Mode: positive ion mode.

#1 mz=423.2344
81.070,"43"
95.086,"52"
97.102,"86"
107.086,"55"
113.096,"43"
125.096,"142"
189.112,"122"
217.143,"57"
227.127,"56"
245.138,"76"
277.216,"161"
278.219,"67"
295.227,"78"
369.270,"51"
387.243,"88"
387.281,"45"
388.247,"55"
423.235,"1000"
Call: Tentative formulas, best first: C21H36NaO7+ (score 0.11, explains 77%). Small ions: 113.096 C7H13O+, 107.086 C8H11+, 97.102 C7H13+, 95.086 C7H11+, 81.070 C6H9+. RT 233 s.

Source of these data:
Listed for the study as a whole: Homo sapiens, environmental samples
Mass spectrometer: Orbitrap (Q-Exactive)
Study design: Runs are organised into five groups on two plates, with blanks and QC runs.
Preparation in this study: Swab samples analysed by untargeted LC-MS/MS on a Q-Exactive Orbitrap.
Material: swab
Repository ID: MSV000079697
